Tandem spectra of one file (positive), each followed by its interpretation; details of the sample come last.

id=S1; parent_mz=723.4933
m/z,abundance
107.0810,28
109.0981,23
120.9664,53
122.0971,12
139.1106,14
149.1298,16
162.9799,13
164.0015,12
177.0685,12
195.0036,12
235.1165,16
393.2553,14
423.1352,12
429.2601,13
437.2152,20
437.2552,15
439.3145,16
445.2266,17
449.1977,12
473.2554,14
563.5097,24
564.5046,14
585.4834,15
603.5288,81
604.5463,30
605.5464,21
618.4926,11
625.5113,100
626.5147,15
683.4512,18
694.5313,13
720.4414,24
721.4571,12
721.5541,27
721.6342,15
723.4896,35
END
Best ion formula, uncertain: C39H73NaO8P+. It comes off at 11.8 min.

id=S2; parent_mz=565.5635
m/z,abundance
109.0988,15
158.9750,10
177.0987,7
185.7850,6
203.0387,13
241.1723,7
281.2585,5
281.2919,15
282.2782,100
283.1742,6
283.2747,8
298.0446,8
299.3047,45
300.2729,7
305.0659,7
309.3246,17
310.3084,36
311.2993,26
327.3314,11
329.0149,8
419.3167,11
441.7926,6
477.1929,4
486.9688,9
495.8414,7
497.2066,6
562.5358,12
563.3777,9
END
[M+H]+ of C36H72N2O2; probably N-[2-(hexadecanoylamino)ethyl]octadecanamide, CCCCCCCCCCCCCCCCCC(=O)NCCNC(=O)CCCCCCCCCCCCCCC or a near isomer. Class: Fatty Acyls. This scan alone may not settle the call. It comes off at 11.5 min.
Fragment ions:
- 310.3084: C20H40NO+
- 309.3246: C20H41N2+
- 299.3047: C18H39N2O+
- 283.2747: C17H35N2O+
- 282.2782: C18H36NO+
- 281.2585: C17H33N2O+
Ranked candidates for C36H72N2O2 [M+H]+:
- N-[2-(hexadecanoylamino)ethyl]octadecanamide, CCCCCCCCCCCCCCCCCC(=O)NCCNC(=O)CCCCCCCCCCCCCCC: 0.74
- something else: 0.26

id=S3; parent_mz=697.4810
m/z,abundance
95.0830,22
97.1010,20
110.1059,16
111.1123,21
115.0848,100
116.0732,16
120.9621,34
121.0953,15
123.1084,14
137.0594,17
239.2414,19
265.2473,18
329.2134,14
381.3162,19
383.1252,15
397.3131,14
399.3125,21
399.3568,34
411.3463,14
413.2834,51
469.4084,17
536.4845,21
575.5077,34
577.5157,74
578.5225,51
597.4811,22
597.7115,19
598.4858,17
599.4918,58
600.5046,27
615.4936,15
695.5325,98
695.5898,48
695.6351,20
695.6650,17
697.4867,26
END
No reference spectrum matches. Formula: undetermined. Fragments with one fitting formula: 97.1010 C7H13+. It comes off at 11.6 min.

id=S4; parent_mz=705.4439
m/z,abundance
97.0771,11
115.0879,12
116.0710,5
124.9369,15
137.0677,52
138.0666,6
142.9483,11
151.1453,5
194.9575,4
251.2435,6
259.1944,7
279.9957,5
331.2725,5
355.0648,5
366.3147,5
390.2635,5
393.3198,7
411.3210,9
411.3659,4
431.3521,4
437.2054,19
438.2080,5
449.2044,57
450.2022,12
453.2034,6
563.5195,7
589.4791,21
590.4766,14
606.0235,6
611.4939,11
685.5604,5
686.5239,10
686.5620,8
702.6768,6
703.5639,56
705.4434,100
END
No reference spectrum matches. Formula: undetermined. Fragments with one fitting formula: 116.0710 C5H10NO2+, 115.0879 C5H11N2O+, 97.0771 C5H9N2+. It comes off at 11.9 min.

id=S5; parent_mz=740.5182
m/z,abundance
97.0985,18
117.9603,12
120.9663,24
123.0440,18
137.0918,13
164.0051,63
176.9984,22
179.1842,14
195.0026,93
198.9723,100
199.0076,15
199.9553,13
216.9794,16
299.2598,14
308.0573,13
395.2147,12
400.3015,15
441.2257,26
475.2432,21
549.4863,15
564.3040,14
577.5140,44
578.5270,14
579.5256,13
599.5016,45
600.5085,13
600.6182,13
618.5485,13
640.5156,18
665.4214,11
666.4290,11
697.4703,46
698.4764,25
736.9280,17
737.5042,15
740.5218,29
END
Best ion formula, uncertain: C39H76NNaO8P+. It comes off at 11.7 min.
Fragment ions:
- 740.5218: C39H76NNaO8P+ precursor
- 698.4764: C36H70NNaO8P+ (C3H6 lost)
- 599.5016: C37H68NaO4+
- 299.2598: C18H35O3+
- 195.0026: C3H9NaO6P+
- 123.0440: C7H7O2+

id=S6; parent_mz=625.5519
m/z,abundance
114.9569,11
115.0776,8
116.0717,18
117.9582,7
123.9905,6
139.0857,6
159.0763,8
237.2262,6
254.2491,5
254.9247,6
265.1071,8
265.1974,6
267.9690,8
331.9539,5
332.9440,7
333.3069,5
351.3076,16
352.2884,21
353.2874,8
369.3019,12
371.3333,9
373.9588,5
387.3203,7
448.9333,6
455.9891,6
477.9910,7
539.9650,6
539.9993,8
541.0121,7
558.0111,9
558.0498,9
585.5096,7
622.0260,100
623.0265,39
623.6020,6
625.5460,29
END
The ion is C37H73N2O5+. This scan alone may not settle the call. Much of the strong signal is not assigned to this ion. It comes off at 11.8 min.

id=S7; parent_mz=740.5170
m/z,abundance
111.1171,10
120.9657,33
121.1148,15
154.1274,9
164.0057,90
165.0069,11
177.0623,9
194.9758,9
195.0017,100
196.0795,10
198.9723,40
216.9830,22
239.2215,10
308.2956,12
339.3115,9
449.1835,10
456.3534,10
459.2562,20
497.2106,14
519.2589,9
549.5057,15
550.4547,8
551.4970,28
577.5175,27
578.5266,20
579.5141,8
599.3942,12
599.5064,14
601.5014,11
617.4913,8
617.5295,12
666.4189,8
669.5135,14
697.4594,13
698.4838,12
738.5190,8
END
Best ion formula, uncertain: C39H76NNaO8P+. It comes off at 11.7 min.
Fragment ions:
- 456.3534: C24H52NNaO3P+
- 308.2956: C20H38NO+
- 195.0017: C3H9NaO6P+
- 111.1171: C8H15+

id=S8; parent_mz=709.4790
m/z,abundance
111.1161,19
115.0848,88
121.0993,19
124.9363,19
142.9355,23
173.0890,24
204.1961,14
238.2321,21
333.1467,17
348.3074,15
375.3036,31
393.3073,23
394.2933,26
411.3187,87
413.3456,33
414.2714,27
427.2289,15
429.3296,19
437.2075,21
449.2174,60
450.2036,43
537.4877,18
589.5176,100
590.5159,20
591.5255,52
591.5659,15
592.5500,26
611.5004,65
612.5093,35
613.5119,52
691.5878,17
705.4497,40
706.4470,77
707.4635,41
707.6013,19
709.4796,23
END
A weak lead: PA 35:2, C38H71O8P, [M+Na]+. It comes off at 11.9 min.

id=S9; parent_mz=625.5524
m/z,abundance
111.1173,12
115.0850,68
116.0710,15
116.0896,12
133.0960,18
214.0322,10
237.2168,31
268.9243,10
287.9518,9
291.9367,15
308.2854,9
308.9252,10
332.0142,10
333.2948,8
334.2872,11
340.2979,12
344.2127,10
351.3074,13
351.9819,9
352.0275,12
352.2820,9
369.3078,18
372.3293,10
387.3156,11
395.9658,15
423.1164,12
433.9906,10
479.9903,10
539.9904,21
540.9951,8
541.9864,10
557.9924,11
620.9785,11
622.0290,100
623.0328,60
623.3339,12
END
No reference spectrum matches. Formula: undetermined. Fragments with one fitting formula: 133.0960 C5H13N2O2+, 116.0710 C5H10NO2+, 111.1173 C8H15+. It comes off at 12.0 min.

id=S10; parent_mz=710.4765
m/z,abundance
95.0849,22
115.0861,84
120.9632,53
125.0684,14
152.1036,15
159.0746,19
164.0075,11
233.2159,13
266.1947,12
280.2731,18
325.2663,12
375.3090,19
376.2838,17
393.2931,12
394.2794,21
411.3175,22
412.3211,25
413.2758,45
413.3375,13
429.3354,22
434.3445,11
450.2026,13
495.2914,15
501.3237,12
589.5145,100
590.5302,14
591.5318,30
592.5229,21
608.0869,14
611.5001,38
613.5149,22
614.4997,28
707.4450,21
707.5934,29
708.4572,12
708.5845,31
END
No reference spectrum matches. Formula: undetermined. Fragments with one fitting formula: 115.0861 C5H11N2O+. It comes off at 11.6 min.

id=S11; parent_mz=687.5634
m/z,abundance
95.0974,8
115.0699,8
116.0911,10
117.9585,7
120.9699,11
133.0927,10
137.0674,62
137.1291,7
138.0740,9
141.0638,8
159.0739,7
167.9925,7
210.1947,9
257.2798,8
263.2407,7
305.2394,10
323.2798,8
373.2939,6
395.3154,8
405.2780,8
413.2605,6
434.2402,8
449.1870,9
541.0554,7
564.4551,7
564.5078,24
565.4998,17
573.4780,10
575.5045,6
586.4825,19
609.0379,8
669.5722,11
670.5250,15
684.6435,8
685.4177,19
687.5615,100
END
The ion is C40H76N2NaO5+. Another ion of the same compound would help confirm this. It comes off at 11.7 min.

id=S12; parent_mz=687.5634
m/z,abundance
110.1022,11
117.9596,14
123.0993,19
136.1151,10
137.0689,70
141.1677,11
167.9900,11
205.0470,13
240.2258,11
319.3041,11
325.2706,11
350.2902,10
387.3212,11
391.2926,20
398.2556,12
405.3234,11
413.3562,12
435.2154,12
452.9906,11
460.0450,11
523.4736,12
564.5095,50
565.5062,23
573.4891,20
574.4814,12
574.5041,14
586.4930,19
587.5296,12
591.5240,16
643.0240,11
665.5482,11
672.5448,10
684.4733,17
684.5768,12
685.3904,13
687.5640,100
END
Ion C40H76N2NaO5+, likely [M+Na]+ of C40H76N2O5; structure open. Class: Carboxylic acids and derivatives. Another ion of the same compound would help confirm this. It comes off at 11.7 min.
Fragment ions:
- 687.5640: C40H76N2NaO5+ precursor
- 350.2902: C18H40NO5+
- 325.2706: C18H38NaO3+
- 205.0470: C9H10NaO4+
- 167.9900: C4H3NNaO5+
- 137.0689: C5H10N2NaO+

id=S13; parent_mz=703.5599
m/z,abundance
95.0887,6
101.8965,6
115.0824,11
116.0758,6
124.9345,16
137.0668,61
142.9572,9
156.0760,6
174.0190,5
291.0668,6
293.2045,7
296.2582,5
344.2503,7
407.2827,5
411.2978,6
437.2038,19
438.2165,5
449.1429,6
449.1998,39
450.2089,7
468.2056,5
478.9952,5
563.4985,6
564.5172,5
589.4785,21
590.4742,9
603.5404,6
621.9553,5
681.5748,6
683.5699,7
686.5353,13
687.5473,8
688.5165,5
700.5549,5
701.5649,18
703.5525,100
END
Best ion formula, uncertain: C40H76N2NaO6+. Another ion of the same compound would help confirm this. It comes off at 11.9 min.

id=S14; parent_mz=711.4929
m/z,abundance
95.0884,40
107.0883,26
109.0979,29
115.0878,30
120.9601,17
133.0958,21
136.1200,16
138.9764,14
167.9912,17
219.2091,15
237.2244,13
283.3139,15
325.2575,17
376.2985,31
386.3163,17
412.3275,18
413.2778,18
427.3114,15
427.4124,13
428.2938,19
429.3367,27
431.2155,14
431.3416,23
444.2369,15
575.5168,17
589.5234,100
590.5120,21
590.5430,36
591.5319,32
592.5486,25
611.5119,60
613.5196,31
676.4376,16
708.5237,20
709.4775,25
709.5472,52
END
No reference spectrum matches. Formula: undetermined. Losses from the precursor: H3PO4 to 613.5196. Fragments with one fitting formula: 133.0958 C5H13N2O2+, 115.0878 C5H11N2O+. It comes off at 12.0 min.

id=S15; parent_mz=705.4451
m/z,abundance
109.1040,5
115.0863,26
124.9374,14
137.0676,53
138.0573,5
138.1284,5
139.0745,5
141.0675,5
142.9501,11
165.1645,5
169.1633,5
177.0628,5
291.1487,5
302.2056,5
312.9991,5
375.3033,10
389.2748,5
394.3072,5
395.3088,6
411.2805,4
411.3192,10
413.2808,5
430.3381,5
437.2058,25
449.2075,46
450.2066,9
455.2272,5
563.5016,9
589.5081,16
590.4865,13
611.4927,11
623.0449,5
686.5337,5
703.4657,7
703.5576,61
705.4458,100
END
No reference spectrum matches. Formula: undetermined. Fragments with one fitting formula: 165.1645 C12H21+, 138.1284 C9H16N+, 115.0863 C5H11N2O+. It comes off at 11.8 min.

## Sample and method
MS platform: maXis
Run type: blank
Method: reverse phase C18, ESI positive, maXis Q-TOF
Study: IIN - Fungus-growing T. septentrionalis Gardens Extracts LC-MS/MS
Keywords: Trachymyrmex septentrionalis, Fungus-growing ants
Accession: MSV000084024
